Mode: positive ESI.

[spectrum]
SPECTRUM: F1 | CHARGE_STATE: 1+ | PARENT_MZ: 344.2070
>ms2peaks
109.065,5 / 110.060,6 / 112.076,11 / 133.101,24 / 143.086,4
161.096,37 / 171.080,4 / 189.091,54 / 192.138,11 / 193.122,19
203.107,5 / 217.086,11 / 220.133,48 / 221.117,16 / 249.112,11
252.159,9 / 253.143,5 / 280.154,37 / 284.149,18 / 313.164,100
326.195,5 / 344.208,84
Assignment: Best ion formula, uncertain: C17H30NO6+. (p = 0.81). RT = 152 s.
Peaks: 109.065 C7H9O+; 110.060 C6H8NO+; 112.076 C6H10NO+; 133.101 C10H13+; 161.096 C11H13O+ (loss of C6H17NO5); 189.091 C12H13O2+ (loss of C5H17NO4); 192.138 C12H18NO+ (loss of C5H12O5); 193.122 C12H17O2+ (loss of C5H13NO4); 249.112 C14H17O4+ (loss of C3H13NO2); 252.159 C14H22NO3+ (loss of C3H8O3); 253.143 C14H21O4+ (loss of C3H9NO2); 280.154 C15H22NO4+ (loss of C2H8O2); 284.149 C14H22NO5+ (loss of C3H8O); 313.164 C16H25O6+ (loss of CH5N); 344.208 C17H30NO6+ (precursor)

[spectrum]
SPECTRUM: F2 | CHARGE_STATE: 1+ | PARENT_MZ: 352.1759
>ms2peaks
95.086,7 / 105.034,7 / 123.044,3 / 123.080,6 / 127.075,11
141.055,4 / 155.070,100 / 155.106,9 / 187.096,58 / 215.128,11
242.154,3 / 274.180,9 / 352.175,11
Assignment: Best ion formula, uncertain: C18H26NO6+. (p = 0.54). RT = 152 s.
Peaks: 95.086 C7H11+; 105.034 C7H5O+; 123.080 C8H11O+; 127.075 C7H11O2+; 155.070 C8H11O3+ (loss of C10H15NO3); 155.106 C9H15O2+ (loss of C9H11NO4); 187.096 C9H15O4+ (loss of C9H11NO2); 215.128 C11H19O4+ (loss of C7H7NO2); 274.180 C17H24NO2+ (loss of CH2O4); 352.175 C18H26NO6+ (precursor)

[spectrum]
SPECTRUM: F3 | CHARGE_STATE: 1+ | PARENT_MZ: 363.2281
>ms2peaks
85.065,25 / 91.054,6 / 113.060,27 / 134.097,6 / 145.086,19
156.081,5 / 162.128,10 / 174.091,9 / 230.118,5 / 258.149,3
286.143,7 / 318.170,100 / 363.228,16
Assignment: Best ion formula, uncertain: C20H31N2O4+. (p = 0.66). RT = 155 s.
Peaks: 85.065 C5H9O+; 91.054 C7H7+; 113.060 C6H9O2+; 134.097 C9H12N+; 145.086 C7H13O3+; 156.081 C11H10N+; 162.128 C11H16N+; 174.091 C11H12NO+ (loss of C9H19NO3); 230.118 C14H16NO2+ (loss of C6H15NO2); 286.143 C17H20NO3+ (loss of C3H11NO); 318.170 C18H24NO4+ (loss of C2H7N); 363.228 C20H31N2O4+ (precursor)

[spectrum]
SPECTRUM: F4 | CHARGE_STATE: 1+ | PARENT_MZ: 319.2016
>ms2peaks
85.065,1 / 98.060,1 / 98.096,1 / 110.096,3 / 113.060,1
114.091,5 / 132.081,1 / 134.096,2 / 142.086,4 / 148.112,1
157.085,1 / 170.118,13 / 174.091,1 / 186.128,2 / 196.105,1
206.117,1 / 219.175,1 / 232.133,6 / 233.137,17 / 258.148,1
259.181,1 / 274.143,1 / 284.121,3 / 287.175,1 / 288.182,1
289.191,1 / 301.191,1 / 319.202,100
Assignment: Best ion formula, uncertain: C18H27N2O3+. (p = 0.54). RT = 157 s.
Candidates for C18H26N2O3 [M+H]+, with the chance of each: CCOC(=O)C1CCCN(CCC(=O)Nc2cccc(C)c2)C1 0.08; CCOC(=O)C1CCCN(CCC(=O)Nc2ccc(C)cc2)C1 0.04; not listed 0.88
Peaks: 85.065 C5H9O+; 98.060 C5H8NO+; 98.096 C6H12N+; 110.096 C7H12N+; 113.060 C6H9O2+; 114.091 C6H12NO+; 134.096 C9H12N+ (loss of C9H15NO3); 142.086 C7H12NO2+ (loss of C11H15NO); 170.118 C9H16NO2+ (loss of C9H11NO); 174.091 C11H12NO+ (loss of C7H15NO2); 186.128 C13H16N+ (loss of C5H11NO3); 206.117 C12H16NO2+ (loss of C6H11NO); 219.175 C15H23O+ (loss of C3H4N2O2); 232.133 C14H18NO2+ (loss of C4H9NO); 259.181 C16H23N2O+ (loss of C2H4O2); 274.143 C16H20NO3+ (loss of C2H7N); 287.175 C17H23N2O2+ (loss of CH4O); 289.191 C17H25N2O2+ (loss of CH2O); 319.202 C18H27N2O3+ (precursor)

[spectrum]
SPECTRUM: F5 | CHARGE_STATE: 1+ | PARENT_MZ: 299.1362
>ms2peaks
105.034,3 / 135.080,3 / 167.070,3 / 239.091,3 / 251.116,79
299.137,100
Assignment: Likely formula C15H20N2O3 ([M+Na]+, ion C15H20N2NaO3+). This ion alone may not settle the call. (p = 0.89). RT = 158 s.
Peaks: 251.116 C14H16N2NaO+ (loss of CH4O2); 299.137 C15H20N2NaO3+ (precursor)

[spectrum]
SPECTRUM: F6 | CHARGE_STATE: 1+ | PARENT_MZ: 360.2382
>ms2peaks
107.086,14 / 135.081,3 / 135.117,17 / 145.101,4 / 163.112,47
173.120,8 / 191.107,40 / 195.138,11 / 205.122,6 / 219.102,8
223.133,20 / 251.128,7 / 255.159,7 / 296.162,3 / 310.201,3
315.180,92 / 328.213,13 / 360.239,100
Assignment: Best ion formula, uncertain: C18H34NO6+. This spectrum alone may not be enough to confirm it. (p = 0.57). RT = 158 s.
Peaks: 107.086 C8H11+; 135.117 C10H15+; 145.101 C11H13+; 163.112 C11H15O+ (loss of C7H19NO5); 191.107 C12H15O2+ (loss of C6H19NO4); 195.138 C12H19O2+ (loss of C6H15NO4); 255.159 C14H23O4+ (loss of C4H11NO2); 315.180 C16H27O6+ (loss of C2H7N); 328.213 C17H30NO5+ (loss of CH4O); 360.239 C18H34NO6+ (precursor)

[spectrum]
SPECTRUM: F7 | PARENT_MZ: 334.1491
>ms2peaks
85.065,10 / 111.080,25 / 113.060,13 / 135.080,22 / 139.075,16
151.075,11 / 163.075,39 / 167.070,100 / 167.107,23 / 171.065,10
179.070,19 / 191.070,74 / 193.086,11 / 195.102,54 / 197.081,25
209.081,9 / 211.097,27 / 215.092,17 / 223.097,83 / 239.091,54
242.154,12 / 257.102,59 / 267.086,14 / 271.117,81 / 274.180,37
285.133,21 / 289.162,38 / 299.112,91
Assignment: Best ion formula, uncertain: C14H24NO8+. (p = 0.81). RT = 158 s.
Peaks: 85.065 C5H9O+; 111.080 C7H11O+; 113.060 C6H9O2+; 135.080 C9H11O+ (loss of C5H13NO7); 139.075 C8H11O2+ (loss of C6H13NO6); 151.075 C9H11O2+ (loss of C5H13NO6); 163.075 C10H11O2+ (loss of C4H13NO6); 167.070 C9H11O3+ (loss of C5H13NO5); 167.107 C10H15O2+ (loss of C4H9NO6); 171.065 C8H11O4+ (loss of C6H13NO4); 179.070 C10H11O3+ (loss of C4H13NO5); 191.070 C11H11O3+ (loss of C3H13NO5); 193.086 C11H13O3+ (loss of C3H11NO5); 195.102 C11H15O3+ (loss of C3H9NO5); 197.081 C10H13O4+ (loss of C4H11NO4); 209.081 C11H13O4+ (loss of C3H11NO4); 211.097 C11H15O4+ (loss of C3H9NO4); 215.092 C10H15O5+ (loss of C4H9NO3); 223.097 C12H15O4+ (loss of C2H9NO4); 239.091 C12H15O5+ (loss of C2H9NO3); 257.102 C12H17O6+ (loss of C2H7NO2); 267.086 C13H15O6+ (loss of CH9NO2); 271.117 C13H19O6+ (loss of CH5NO2); 299.112 C14H19O7+ (loss of H2O + NH3)

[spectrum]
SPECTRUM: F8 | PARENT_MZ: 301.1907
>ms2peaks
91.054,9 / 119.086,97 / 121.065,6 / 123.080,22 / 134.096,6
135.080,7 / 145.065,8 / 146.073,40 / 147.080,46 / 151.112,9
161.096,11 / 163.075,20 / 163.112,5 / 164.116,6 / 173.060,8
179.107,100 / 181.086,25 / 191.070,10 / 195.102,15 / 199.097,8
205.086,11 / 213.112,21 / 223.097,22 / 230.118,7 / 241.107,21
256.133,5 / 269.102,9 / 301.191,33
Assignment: Likely formula C18H24N2O2 ([M+H]+, ion C18H25N2O2+). (p = 0.78). RT = 160 s.
Peaks: 91.054 C7H7+; 119.086 C9H11+ (loss of C9H14N2O2); 121.065 C8H9O+ (loss of C10H16N2O); 123.080 C8H11O+ (loss of C10H14N2O); 134.096 C9H12N+ (loss of C9H13NO2); 135.080 C9H11O+ (loss of C9H14N2O); 145.065 C10H9O+ (loss of C8H16N2O); 146.073 C10H10O+•; 147.080 C10H11O+ (loss of C8H14N2O); 151.112 C10H15O+ (loss of C8H10N2O); 161.096 C11H13O+ (loss of C7H12N2O); 163.075 C10H11O2+ (loss of C8H14N2); 163.112 C11H15O+ (loss of C7H10N2O); 173.060 C11H9O2+ (loss of C7H16N2); 179.107 C11H15O2+ (loss of C7H10N2); 230.118 C14H16NO2+ (loss of C4H9N); 256.133 C16H18NO2+ (loss of C2H7N); 301.191 C18H25N2O2+ (precursor)

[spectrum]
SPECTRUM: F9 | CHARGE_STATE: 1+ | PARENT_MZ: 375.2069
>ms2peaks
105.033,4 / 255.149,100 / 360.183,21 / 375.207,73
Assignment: Likely formula C24H26N2O2 ([M+H]+, ion C24H27N2O2+). (p = 0.85). RT = 161 s.
Candidates for C24H26N2O2 [M+H]+, with the chance of each: c1ccc(C2COC(C3CCCCC3C3=NC(c4ccccc4)CO3)=N2)cc1 0.18; not listed 0.82
Peaks: 255.149 C16H19N2O+ (loss of C8H8O); 360.183 C23H24N2O2+•; 375.207 C24H27N2O2+ (precursor)

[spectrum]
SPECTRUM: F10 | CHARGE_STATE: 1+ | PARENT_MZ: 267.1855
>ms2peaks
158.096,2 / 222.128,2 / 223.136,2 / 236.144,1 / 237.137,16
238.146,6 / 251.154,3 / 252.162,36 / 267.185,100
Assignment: Likely formula C18H22N2 ([M+H]+, ion C18H23N2+). (p = 0.74). RT = 165 s.
Peaks: 158.096 C11H12N+ (loss of C7H11N); 222.128 C16H16N+ (loss of C2H7N); 238.146 C16H18N2+•; 251.154 C17H19N2+ (loss of CH4); 252.162 C17H20N2+•; 267.185 C18H23N2+ (precursor)

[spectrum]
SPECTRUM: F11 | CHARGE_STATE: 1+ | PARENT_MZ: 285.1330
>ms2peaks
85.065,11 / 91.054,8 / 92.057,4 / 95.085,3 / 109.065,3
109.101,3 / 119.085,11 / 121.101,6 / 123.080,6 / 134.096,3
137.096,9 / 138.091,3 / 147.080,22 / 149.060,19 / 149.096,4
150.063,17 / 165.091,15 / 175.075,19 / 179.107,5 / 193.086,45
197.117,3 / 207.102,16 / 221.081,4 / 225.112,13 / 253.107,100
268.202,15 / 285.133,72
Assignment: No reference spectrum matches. Ranked ion formulas (unconfirmed): C14H21O6+ (87% of fragment height). Top candidate: [M+H]+ of C14H20O6. Under C14H21O6+: peaks explained: 253.107 C13H17O5+, 225.112 C12H17O4+, 221.081 C12H13O4+, 207.102 C12H15O3+, 193.086 C11H13O3+, 179.107 C11H15O2+, 175.075 C11H11O2+, 165.091 C10H13O2+, 149.060 C9H9O2+, 147.080 C10H11O+, 137.096 C9H13O+, 123.080 C8H11O+, 121.101 C9H13+, 119.085 C9H11+, 91.054 C7H7+, 85.065 C5H9O+. Precursor loses CH4O to 253.107, C2H4O2 to 225.112. RT = 165 s

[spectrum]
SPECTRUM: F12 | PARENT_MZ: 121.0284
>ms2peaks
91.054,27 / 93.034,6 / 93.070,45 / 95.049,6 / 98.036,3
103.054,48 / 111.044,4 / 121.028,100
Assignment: Composition C7H5O2+; not identified further. RT = 165 s

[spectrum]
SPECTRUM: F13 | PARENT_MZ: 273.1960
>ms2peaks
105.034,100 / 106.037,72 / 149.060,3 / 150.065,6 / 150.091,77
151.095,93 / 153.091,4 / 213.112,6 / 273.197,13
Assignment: Likely formula C17H24N2O ([M+H]+, ion C17H25N2O+). (p = 0.81). RT = 172 s.
Peaks: 105.034 C7H5O+ (loss of C10H20N2); 150.091 C9H12NO+ (loss of C8H13N); 273.197 C17H25N2O+ (precursor)

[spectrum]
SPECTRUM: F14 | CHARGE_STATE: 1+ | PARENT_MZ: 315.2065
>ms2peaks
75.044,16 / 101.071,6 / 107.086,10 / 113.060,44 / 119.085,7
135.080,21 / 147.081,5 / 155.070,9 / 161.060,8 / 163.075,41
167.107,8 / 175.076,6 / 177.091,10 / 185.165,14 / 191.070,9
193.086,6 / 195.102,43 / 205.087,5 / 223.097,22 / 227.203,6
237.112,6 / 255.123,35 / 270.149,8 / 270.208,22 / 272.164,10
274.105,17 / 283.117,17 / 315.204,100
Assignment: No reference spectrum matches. Formula: undetermined. Precursor loses C2H7N to 270.149. By mass alone: 135.080 C9H11O+, 119.085 C9H11+, 113.060 C6H9O2+, 107.086 C8H11+, 101.071 C4H9N2O+, 75.044 C3H7O2+. RT = 173 s

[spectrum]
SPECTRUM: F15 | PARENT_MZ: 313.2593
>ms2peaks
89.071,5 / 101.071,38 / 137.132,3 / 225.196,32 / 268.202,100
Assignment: [M+H]+ of C16H32N4O2; best candidate, uncertain: CN(C)C(=O)NCC1(C)CC(NC(=O)N(C)C)CC(C)(C)C1. (p = 0.60). RT = 173 s.
Candidates for C16H32N4O2 [M+H]+, with the chance of each: CN(C)C(=O)NCC1(C)CC(NC(=O)N(C)C)CC(C)(C)C1 0.60; not listed 0.40
Peaks: 89.071 C3H9N2O+; 101.071 C4H9N2O+; 225.196 C13H25N2O+ (loss of C3H8N2O); 268.202 C14H26N3O2+ (loss of C2H7N)

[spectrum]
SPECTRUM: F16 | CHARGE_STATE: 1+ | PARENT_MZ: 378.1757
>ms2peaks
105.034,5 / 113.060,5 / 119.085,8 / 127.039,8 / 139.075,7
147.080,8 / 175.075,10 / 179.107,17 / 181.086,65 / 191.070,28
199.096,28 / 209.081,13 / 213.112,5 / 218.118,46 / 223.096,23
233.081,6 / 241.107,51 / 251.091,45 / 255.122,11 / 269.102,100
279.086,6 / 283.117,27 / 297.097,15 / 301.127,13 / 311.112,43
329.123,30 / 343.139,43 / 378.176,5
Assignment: Best ion formula, uncertain: C16H28NO9+. (p = 0.80). RT = 174 s.
Peaks: 105.034 C7H5O+; 113.060 C6H9O2+; 119.085 C9H11+; 127.039 C6H7O3+; 139.075 C8H11O2+; 147.080 C10H11O+; 175.075 C11H11O2+; 179.107 C11H15O2+ (loss of C5H13NO7); 181.086 C10H13O3+ (loss of C6H15NO6); 191.070 C11H11O3+ (loss of C5H17NO6); 199.096 C10H15O4+ (loss of C6H13NO5); 213.112 C11H17O4+ (loss of C5H11NO5); 218.118 C13H16NO2+ (loss of C3H12O7); 233.081 C13H13O4+ (loss of C3H15NO5); 241.107 C12H17O5+ (loss of C4H11NO4); 251.091 C13H15O5+ (loss of C3H13NO4); 255.122 C13H19O5+ (loss of C3H9NO4); 269.102 C13H17O6+ (loss of C3H11NO3); 279.086 C14H15O6+ (loss of C2H13NO3); 283.117 C14H19O6+ (loss of C2H9NO3); 297.097 C14H17O7+ (loss of C2H11NO2); 311.112 C15H19O7+ (loss of CH9NO2); 329.123 C15H21O8+ (loss of CH7NO); 343.139 C16H23O8+ (loss of H2O + NH3); 378.176 C16H28NO9+ (precursor)

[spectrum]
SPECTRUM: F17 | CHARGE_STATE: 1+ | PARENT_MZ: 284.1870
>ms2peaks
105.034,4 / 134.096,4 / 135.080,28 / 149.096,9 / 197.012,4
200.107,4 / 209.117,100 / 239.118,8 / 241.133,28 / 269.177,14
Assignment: Best ion formula, uncertain: C15H26NO4+. (p = 0.59). RT = 177 s.
Peaks: 105.034 C7H5O+ (loss of C8H21NO3); 134.096 C9H12N+ (loss of C6H14O4); 135.080 C9H11O+ (loss of C6H15NO3); 149.096 C10H13O+ (loss of C5H13NO3); 209.117 C12H17O3+ (loss of C3H9NO)

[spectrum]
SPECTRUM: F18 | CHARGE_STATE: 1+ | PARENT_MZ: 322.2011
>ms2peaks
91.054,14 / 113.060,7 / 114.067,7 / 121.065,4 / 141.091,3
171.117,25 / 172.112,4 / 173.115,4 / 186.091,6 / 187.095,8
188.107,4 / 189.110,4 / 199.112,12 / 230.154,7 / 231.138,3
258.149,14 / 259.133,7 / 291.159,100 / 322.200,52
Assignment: Best ion formula, uncertain: C18H28NO4+. (p = 0.54). RT = 177 s.
Peaks: 91.054 C7H7+; 113.060 C6H9O2+; 171.117 C13H15+ (loss of C5H13NO4); 188.107 C12H14NO+ (loss of C6H14O3); 230.154 C15H20NO+ (loss of C3H8O3); 258.149 C16H20NO2+ (loss of C2H8O2); 259.133 C16H19O3+ (loss of C2H9NO); 291.159 C17H23O4+ (loss of CH5N); 322.200 C18H28NO4+ (precursor)

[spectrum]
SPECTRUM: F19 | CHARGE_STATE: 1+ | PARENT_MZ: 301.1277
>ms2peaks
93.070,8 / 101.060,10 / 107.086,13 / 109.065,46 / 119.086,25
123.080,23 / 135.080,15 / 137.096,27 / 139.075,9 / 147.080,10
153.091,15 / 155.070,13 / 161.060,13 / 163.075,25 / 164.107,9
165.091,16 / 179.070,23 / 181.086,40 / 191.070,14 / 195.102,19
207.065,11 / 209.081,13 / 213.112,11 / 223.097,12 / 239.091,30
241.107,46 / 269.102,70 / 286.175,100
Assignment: Likely formula C14H20O7 ([M+H]+, ion C14H21O7+). (p = 0.95). RT = 179 s.
Peaks: 93.070 C7H9+; 101.060 C5H9O2+; 107.086 C8H11+ (loss of C6H10O7); 109.065 C7H9O+ (loss of C7H12O6); 119.086 C9H11+ (loss of C5H10O7); 123.080 C8H11O+ (loss of C6H10O6); 135.080 C9H11O+ (loss of C5H10O6); 137.096 C9H13O+ (loss of C5H8O6); 139.075 C8H11O2+ (loss of C6H10O5); 147.080 C10H11O+ (loss of C4H10O6); 153.091 C9H13O2+ (loss of C5H8O5); 155.070 C8H11O3+ (loss of C6H10O4); 161.060 C10H9O2+ (loss of C4H12O5); 163.075 C10H11O2+ (loss of C4H10O5); 165.091 C10H13O2+ (loss of C4H8O5); 179.070 C10H11O3+ (loss of C4H10O4); 181.086 C10H13O3+ (loss of C4H8O4); 191.070 C11H11O3+ (loss of C3H10O4); 195.102 C11H15O3+ (loss of C3H6O4); 207.065 C11H11O4+ (loss of C3H10O3); 209.081 C11H13O4+ (loss of C3H8O3); 213.112 C11H17O4+ (loss of C3H4O3); 223.097 C12H15O4+ (loss of C2H6O3); 239.091 C12H15O5+ (loss of C2H6O2); 241.107 C12H17O5+ (loss of C2H4O2); 269.102 C13H17O6+ (loss of CH4O)

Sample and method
Species: Homo sapiens
Acquired on: Q Exactive
Clinical group: no disease reported
Method: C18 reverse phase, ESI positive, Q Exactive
Extract: methanol-water (1:1)
Material: tooth powder
Study: phase2 1000 teeth
Accession: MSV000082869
